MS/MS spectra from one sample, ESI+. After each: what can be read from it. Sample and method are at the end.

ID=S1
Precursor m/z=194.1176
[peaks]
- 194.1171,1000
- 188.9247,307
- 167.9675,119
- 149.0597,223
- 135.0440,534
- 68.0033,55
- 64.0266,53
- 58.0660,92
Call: Neutral losses: C2H7N to 149.0597, C3H9N to 135.0440. [M]+ of C11H16NO2; best candidate, uncertain: (4-carboxyphenyl)methyl-trimethylazanium, C[N+](C)(C)Cc1ccc(C(=O)O)cc1. (p = 0.63). Retention 1724 s.
Structure candidates for C11H16NO2 [M]+, most likely first: (4-carboxyphenyl)methyl-trimethylazanium, C[N+](C)(C)Cc1ccc(C(=O)O)cc1, p=0.63; (3-carboxyphenyl)methyl-trimethylazanium, C[N+](C)(C)Cc1cccc(C(=O)O)c1, p=0.03; something else, p=0.34

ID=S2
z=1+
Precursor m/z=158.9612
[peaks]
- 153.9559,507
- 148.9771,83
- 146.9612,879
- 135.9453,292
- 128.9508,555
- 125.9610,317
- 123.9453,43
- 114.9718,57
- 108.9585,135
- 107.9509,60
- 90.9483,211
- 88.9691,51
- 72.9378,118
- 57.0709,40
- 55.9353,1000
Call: Reads as inorganic or metal-containing ion. (p = 0.80). Retention 1724 s.

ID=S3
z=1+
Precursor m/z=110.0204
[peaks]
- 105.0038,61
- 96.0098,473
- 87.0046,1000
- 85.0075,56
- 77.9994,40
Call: Likely magnesium adduct ion: MgC2H4N3O+. (p = 0.92). Retention 1716 s.

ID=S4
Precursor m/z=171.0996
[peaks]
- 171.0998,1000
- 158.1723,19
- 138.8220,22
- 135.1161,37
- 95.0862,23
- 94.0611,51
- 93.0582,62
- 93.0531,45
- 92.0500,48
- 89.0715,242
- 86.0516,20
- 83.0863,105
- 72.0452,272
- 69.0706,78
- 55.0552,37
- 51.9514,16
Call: Neutral losses: C6H6 to 93.0531. Ion formula C12H12N+; adduct and structure open. What was isolated is the M+1 isotope of that ion. Retention 1714 s.

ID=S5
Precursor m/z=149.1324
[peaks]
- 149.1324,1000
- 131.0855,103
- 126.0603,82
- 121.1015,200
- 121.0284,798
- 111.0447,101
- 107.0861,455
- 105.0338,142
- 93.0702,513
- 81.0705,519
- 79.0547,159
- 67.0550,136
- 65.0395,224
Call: Neutral losses: C2H4 to 121.1015, C3H6 to 107.0861, C4H8 to 93.0702, C5H8 to 81.0705. Ion formula C11H17+; adduct and structure open. (p = 1.00). Retention 1721 s.

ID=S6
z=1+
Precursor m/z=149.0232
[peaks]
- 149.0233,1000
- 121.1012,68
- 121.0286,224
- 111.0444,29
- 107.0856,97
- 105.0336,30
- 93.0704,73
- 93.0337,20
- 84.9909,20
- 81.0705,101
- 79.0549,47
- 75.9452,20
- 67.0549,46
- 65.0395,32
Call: Neutral losses: CO to 121.0286, CO2 to 105.0336. Ion formula C8H5O3+; adduct and structure open. May be an in-source fragment. Retention 1719 s.

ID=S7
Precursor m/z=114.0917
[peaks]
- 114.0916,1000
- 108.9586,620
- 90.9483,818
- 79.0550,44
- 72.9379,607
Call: Tentative composition C6H12NO+. Much of the strong signal is not assigned to this ion. Retention 1714 s.

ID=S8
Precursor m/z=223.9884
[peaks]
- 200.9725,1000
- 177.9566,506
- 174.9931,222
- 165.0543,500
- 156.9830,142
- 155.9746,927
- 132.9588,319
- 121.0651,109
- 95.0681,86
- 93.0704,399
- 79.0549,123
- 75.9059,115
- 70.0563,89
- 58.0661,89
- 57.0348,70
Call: Reads as inorganic or metal-containing ion. A better scan would help confirm this. (p = 0.78). Retention 1710 s.

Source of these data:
MS platform: Q Exactive
Study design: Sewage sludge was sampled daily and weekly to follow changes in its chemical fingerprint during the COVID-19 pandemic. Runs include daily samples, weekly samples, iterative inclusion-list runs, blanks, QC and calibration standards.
Material: sewage sludge
Method: iterative inclusion list acquisition
Study: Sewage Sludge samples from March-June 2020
